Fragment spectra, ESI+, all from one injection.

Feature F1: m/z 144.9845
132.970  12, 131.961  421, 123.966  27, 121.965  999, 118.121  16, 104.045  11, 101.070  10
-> Best ion formula, uncertain: C5H2N2NaS+. Some main peaks are unassigned, so the spectrum may be mixed. Retention 10.4 min.

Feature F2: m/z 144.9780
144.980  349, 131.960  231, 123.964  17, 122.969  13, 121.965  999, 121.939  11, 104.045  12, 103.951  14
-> Likely inorganic or metal-containing ion. This scan alone may not settle the call. Estimated probability 0.71. Retention 10.4 min.

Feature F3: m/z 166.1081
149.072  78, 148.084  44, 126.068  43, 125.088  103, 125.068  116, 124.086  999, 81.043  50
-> Likely formula C7H11N5 ([M+H]+, ion C7H12N5+). This scan alone may not settle the call. Estimated probability 0.84. Retention 10.4 min.
Possible structures for C7H11N5 [M+H]+ (probability): 0.17 2-(4,6-dimethylpyrimidin-2-yl)guanidine, Cc1cc(C)nc(N=C(N)N)n1; 0.06 2-(2,6-dimethylpyrimidin-4-yl)guanidine, Cc1cc(N=C(N)N)nc(C)n1; 0.77 not listed
Peaks: 81.043: C4H5N2+; 124.086: C6H10N3+

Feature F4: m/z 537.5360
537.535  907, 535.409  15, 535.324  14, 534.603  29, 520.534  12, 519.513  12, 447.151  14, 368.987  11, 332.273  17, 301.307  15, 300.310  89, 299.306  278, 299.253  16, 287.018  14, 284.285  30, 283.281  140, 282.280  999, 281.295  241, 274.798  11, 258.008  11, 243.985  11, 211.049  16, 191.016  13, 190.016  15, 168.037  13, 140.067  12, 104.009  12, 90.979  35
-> [M+H]+ of C34H68N2O2; a weak lead is N-[2-(hexadecanoylamino)ethyl]hexadecanamide, CCCCCCCCCCCCCCCC(=O)NCCNC(=O)CCCCCCCCCCCCCCC or something close to it. Likely class: Fatty Acyls. Estimated probability 0.66. Retention 10.5 min.
Possible structures for C34H68N2O2 [M+H]+ (probability): 0.66 N-[2-(hexadecanoylamino)ethyl]hexadecanamide, CCCCCCCCCCCCCCCC(=O)NCCNC(=O)CCCCCCCCCCCCCCC; 0.34 not listed
Peaks: 281.295: C18H37N2+; 282.280: C18H36NO+; 299.306: C18H39N2O+; 537.535: C34H69N2O2+ precursor

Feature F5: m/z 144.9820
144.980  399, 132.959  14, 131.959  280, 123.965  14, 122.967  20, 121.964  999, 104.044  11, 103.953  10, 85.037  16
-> Ion formula C2H7ClO3P+; adduct and structure open. This scan alone may not settle the call. Some main peaks are unassigned, so the spectrum may be mixed. Retention 10.4 min.

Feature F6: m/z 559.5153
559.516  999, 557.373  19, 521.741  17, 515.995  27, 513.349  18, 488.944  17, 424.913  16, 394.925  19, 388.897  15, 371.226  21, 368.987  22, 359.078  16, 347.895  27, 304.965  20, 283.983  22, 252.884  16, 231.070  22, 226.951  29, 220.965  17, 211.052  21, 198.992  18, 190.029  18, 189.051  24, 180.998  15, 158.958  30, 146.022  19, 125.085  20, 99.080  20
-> Best ion formula, uncertain: C34H68N2NaO2+. Another ion of the same compound would help confirm this. Retention 10.5 min.

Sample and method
Species: Homo sapiens
Mass spectrometer: maXis
Study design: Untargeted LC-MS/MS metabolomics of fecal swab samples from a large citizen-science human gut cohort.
Material: feces
Clinical group: unhealthy (not otherwise specified)
Extract: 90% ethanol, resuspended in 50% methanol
Title: AmericanGut3K dataset
